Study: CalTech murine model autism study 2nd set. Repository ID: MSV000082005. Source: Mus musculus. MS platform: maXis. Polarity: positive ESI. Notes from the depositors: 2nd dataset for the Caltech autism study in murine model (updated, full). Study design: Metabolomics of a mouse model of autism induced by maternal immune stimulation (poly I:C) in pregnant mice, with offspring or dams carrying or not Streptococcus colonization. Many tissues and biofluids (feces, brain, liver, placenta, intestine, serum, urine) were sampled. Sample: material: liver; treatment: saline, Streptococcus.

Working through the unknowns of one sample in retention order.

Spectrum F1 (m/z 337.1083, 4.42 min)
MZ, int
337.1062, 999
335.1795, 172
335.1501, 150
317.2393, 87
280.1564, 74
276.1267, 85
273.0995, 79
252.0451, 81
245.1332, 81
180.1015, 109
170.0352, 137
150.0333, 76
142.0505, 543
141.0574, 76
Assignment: Ion formula probably C20H17O5+. This scan alone may not settle the call.

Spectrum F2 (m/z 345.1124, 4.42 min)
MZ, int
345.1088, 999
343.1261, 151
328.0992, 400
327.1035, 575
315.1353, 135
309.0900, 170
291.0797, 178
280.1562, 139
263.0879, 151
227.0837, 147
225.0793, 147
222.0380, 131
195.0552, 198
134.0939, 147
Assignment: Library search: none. Formula: undetermined. Precursor loses H2O to 327.1035, 2 H2O to 309.0900, 3 H2O to 291.0797.

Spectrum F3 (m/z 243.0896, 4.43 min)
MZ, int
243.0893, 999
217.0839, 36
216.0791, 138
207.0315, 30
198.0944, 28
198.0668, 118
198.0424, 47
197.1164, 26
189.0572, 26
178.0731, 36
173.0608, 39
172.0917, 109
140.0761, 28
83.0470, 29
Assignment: Ion formula probably C12H11N4O2+.

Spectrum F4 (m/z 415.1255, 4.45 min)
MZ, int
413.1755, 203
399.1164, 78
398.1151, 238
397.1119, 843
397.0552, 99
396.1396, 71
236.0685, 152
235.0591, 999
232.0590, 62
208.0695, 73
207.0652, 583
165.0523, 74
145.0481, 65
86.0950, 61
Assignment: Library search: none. Formula: undetermined.

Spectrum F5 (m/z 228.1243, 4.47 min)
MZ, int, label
228.1283, 285, 
212.1055, 67, 
211.0891, 67, 
204.0454, 69, 
193.0636, 79, 
185.1072, 79, 
182.1181, 999, C10H16NO2+ loss of CH2O2
181.1023, 77, 
175.0340, 75, 
169.1048, 99, 
168.1024, 67, C9H14NO2+ loss of C2H4O2
140.0996, 63, 
123.0827, 69, 
97.1011, 59, C7H13+
Assignment: C11H18NO4+; most likely C11H17NO4 as [M+H]+. No structure assigned. Class: Carboxylic acids and derivatives.

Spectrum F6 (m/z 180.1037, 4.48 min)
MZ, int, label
180.1016, 999, precursor
162.0922, 422, C10H12NO+ loss of H2O
155.0294, 64, 
149.0974, 82, 
140.0367, 101, 
138.0928, 76, C8H12NO+ loss of C2H2O
133.0501, 64, 
133.0216, 82, 
122.0956, 101, C8H12N+ loss of C2H2O2
120.0804, 113, C8H10N+ loss of C2H4O2
114.0553, 150, C5H8NO2+ loss of C5H6
112.0801, 98, 
107.0451, 89, 
95.0457, 82, 
Assignment: C10H14NO2+; most likely C10H13NO2 as [M+H]+. No structure assigned. This scan alone may not settle the call.

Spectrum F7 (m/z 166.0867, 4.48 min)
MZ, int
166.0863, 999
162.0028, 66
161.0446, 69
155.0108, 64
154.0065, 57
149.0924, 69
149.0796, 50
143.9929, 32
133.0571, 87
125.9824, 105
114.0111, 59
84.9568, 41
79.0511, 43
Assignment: Ion formula probably C9H12NO2+.

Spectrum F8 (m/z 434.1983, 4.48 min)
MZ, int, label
434.1967, 999, precursor
432.2308, 130, 
432.1690, 152, 
386.1487, 165, C17H26N2O6S+•
308.0685, 156, C10H16N2O7S+•
306.1476, 204, 
305.1524, 243, C13H25N2O4S+
252.1166, 146, C12H18N3OS+
243.1405, 149, 
243.0677, 214, 
236.0918, 204, C12H14NO4+
179.0497, 295, 
159.0839, 250, C8H15OS+
146.0680, 146, 
Assignment: C18H32N3O7S+; most likely C18H31N3O7S as [M+H]+. No structure assigned. Class: Carboxylic acids and derivatives. This scan alone may not settle the call.
Possible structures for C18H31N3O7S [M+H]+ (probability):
  CCCCCC(=O)CCSCC(NC(=O)CCC(N)C(=O)O)C(=O)NCC(=O)O (in silico), p=0.15
  something else, p=0.85

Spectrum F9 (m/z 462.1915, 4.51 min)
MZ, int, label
462.1917, 999, precursor
460.2064, 69, 
456.8307, 58, 
387.1718, 120, C18H29NO6S+•
333.1472, 163, C14H25N2O5S+
231.0467, 56, 
230.1188, 143, C14H16NO2+
179.0485, 189, 
177.0346, 455, 
162.0229, 80, C5H8NO3S+
160.0070, 63, C5H6NO3S+
145.0601, 60, C5H9N2O3+
137.0935, 56, C4H13N2O3+
76.0197, 115, 
Assignment: C19H32N3O8S+; most likely C19H31N3O8S as [M+H]+. No structure assigned. Class: Carboxylic acids and derivatives. This scan alone may not settle the call.

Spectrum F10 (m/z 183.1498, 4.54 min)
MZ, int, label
183.1505, 999, precursor
167.1081, 53, 
164.0670, 118, 
164.0311, 63, 
161.9689, 57, 
159.9678, 212, 
159.0494, 50, 
157.1399, 76, 
156.1380, 892, C9H18NO+ loss of HCN
141.9601, 82, 
125.0955, 57, C8H13O+ loss of C2H6N2
122.9511, 59, 
113.9630, 99, 
85.0572, 50, 
Assignment: C10H19N2O+; most likely C10H18N2O as [M+H]+. No structure assigned.

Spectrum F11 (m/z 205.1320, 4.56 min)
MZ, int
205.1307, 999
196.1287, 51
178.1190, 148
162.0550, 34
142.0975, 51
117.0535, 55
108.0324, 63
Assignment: Ion formula probably C10H18N2NaO+. This scan alone may not settle the call.

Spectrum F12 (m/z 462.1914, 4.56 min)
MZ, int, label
462.1937, 999, precursor
460.2202, 54, 
420.2347, 47, 
387.1560, 48, 
333.1509, 169, 
274.0978, 49, C8H20NO7S+
245.0602, 61, 
244.0959, 57, 
230.1183, 67, C14H16NO2+
179.0473, 45, 
177.0351, 381, 
162.0216, 79, 
130.0447, 62, 
76.0190, 47, 
Assignment: C19H32N3O8S+; most likely C19H31N3O8S as [M+H]+. No structure assigned. Class: Carboxylic acids and derivatives. This scan alone may not settle the call.

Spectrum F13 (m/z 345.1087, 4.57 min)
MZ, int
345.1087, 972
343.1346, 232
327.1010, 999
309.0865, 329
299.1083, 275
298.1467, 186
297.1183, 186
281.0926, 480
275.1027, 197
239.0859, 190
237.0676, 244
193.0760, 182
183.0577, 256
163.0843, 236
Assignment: Ion formula probably C17H17N2O6+.

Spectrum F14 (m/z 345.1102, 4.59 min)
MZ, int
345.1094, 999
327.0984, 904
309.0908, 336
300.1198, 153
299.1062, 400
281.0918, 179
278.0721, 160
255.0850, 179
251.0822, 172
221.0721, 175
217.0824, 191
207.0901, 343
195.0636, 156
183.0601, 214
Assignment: Ion formula probably C17H17N2O6+. This scan alone may not settle the call.

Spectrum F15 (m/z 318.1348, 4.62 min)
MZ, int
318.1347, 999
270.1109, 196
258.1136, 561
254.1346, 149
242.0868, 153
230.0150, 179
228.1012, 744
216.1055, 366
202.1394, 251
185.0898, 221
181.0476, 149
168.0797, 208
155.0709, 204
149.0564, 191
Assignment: Ion formula probably C17H20NO5+.

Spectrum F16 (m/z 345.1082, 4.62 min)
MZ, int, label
345.1047, 481, 
343.1292, 365, 
328.1411, 231, 
328.1074, 250, C17H16N2O5+•
327.0963, 999, C17H15N2O5+ loss of H2O
309.0935, 439, 
300.1111, 342, C16H16N2O4+•
299.1049, 606, C16H15N2O4+ loss of CH2O2
291.0778, 180, C17H11N2O3+ loss of 3 H2O
281.0934, 365, C16H13N2O3+ loss of CH2O2 + H2O
263.0782, 199, C13H13NO5+•
225.0697, 190, 
221.0684, 190, C11H11NO4+•
213.0650, 213, C12H9N2O2+
Assignment: Ion formula probably C17H17N2O6+.

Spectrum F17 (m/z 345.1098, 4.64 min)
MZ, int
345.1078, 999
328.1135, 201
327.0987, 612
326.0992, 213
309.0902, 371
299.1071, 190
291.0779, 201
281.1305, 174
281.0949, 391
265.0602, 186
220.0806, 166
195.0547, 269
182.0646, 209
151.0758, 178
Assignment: Ion formula probably C17H17N2O6+. This scan alone may not settle the call.

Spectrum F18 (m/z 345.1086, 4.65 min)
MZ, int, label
345.1086, 734, precursor
327.1418, 200, 
327.1002, 999, C17H15N2O5+ loss of H2O
309.0940, 579, 
299.1049, 286, C16H15N2O4+ loss of CH2O2
281.0844, 148, 
263.0811, 145, C16H11N2O2+ loss of CH6O4
251.0831, 152, C15H11N2O2+ loss of C2H6O4
239.0774, 165, 
237.0625, 251, C11H11NO5+•
195.0576, 183, 
183.0575, 158, 
181.0744, 279, C9H11NO3+•
156.0625, 207, 
Assignment: C17H17N2O6+; most likely C17H16N2O6 as [M+H]+. No structure assigned.

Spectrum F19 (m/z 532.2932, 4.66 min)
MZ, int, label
532.2910, 999, precursor
529.2642, 363, 
515.2928, 363, C26H45NO7S+•
514.2874, 683, C26H44NO7S+ loss of H2O
496.2746, 514, C26H42NO6S+ loss of 2 H2O
478.2654, 490, C26H40NO5S+ loss of 3 H2O
460.2568, 363, 
416.1865, 650, C20H32O7S+•
335.2377, 693, C24H31O+
325.2524, 368, C23H33O+
211.1473, 372, C16H19+
208.0650, 325, C7H14NO4S+
174.0576, 325, C7H12NO2S+
102.0535, 386, 
Assignment: Ion formula probably C26H46NO8S+. Class: Steroids and steroid derivatives.
Possible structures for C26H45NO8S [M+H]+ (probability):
  CCC12CCC(O)CC1C(O)C(O)C1C3CCC(C(C)CCC(=O)NCCS(=O)(=O)O)C3C(O)CC12, p=0.17
  CC(CCC(=O)NCCS(=O)(=O)O)C1CCC2C3C(O)CC4C(O)C(O)CCC4(C)C3CC(O)C12C, p=0.11
  CC(CC(O)C(=O)NCCS(=O)(=O)O)C1CC(O)C2C3C(O)CC4CC(O)CCC4(C)C3CCC12C, p=0.08
  CC(CCC(=O)NCCS(=O)(=O)O)C1CCC2C3C(O)C(O)C4CC(O)CCC4(C)C3CC(O)C12C (in silico), p=0.03
  something else, p=0.61

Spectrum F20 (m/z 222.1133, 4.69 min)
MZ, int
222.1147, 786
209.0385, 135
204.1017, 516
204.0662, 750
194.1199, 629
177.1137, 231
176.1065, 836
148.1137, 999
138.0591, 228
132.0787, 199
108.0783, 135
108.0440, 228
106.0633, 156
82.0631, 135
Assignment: C12H16NO3+; most likely C12H15NO3 as [M+H]+. No structure assigned.

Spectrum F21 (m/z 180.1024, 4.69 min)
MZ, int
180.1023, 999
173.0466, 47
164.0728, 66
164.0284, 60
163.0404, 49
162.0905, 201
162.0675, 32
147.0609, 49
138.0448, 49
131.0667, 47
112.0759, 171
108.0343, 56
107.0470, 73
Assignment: C10H14NO2+; most likely C10H13NO2 as [M+H]+. No structure assigned.

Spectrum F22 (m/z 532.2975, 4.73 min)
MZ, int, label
497.2769, 565, 
496.2726, 999, C26H42NO6S+ loss of 2 H2O
478.2615, 284, C26H40NO5S+ loss of 3 H2O
424.1339, 149, 
399.1576, 171, 
353.2511, 199, 
303.1070, 213, C13H19O8+
225.0713, 149, 
213.1617, 149, 
208.0623, 164, C10H10NO4+
147.1193, 228, C8H19S+
129.1068, 181, 
127.0902, 203, 
126.0217, 494, C2H8NO3S+
Assignment: C26H46NO8S+; most likely C26H45NO8S as [M+H]+. No structure assigned. Class: Steroids and steroid derivatives. This scan alone may not settle the call.

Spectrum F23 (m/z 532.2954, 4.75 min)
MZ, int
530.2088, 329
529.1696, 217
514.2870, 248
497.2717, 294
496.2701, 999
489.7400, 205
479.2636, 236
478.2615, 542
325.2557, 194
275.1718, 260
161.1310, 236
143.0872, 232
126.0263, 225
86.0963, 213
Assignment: Ion formula probably C26H46NO8S+.

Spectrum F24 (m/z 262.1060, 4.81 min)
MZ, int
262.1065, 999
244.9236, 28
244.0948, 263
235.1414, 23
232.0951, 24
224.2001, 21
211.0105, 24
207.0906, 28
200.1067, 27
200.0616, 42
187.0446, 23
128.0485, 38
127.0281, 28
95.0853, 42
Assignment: Ion formula probably C14H16NO4+. This scan alone may not settle the call.

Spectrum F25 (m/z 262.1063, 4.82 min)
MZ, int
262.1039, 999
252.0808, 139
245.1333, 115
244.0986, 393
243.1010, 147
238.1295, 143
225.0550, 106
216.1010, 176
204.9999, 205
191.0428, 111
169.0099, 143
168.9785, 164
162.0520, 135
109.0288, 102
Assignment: Ion formula probably C12H17NNaO4+. Another ion of the same compound would help confirm this.

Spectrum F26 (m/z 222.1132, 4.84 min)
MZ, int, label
222.1161, 215, 
218.0205, 131, 
194.1182, 999, C11H16NO2+ loss of CO
194.0273, 110, 
194.0084, 114, 
192.1288, 193, 
176.1107, 197, 
166.0551, 127, 
148.1150, 416, 
138.0921, 127, C8H12NO+ loss of C4H4O2
138.0560, 482, C7H8NO2+ loss of C5H8O
130.0655, 140, C9H8N+ loss of C3H8O3
113.0611, 329, C6H9O2+
110.0596, 250, C6H8NO+
Assignment: C12H16NO3+; most likely C12H15NO3 as [M+H]+. No structure assigned. This scan alone may not settle the call.
Possible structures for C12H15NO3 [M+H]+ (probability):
  CCC(C)C1C(=O)OCc2ccc(C=O)n21, p=0.37
  Cc1ccc(C=O)n1C1C(=O)OC(C)C1C (in silico), p=0.03
  something else, p=0.60

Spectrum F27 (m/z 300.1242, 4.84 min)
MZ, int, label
300.1236, 223, precursor
272.1310, 569, C16H18NO3+ loss of CO
259.2873, 123, 
226.0865, 756, C14H12NO2+ loss of C3H6O2
221.1053, 119, C12H15NO3+•
201.1585, 135, 
198.0906, 999, C13H12NO+
196.0794, 227, 
189.0529, 127, 
179.0594, 135, C9H9NO3+•
161.0895, 139, 
126.0597, 143, 
111.1165, 119, 
81.0559, 159, 
Assignment: C17H18NO4+; most likely C17H17NO4 as [M+H]+. No structure assigned.

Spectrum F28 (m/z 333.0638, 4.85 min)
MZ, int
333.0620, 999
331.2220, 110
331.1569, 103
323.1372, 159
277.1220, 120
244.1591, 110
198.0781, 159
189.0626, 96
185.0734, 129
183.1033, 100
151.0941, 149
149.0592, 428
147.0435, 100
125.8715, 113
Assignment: Ion formula probably C12H14N4NaO4S+. Another ion of the same compound would help confirm this.

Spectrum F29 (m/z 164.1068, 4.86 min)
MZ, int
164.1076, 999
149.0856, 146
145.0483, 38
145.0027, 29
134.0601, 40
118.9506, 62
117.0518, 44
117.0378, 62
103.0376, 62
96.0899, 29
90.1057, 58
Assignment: C10H14NO+; most likely C10H13NO as [M+H]+. No structure assigned.
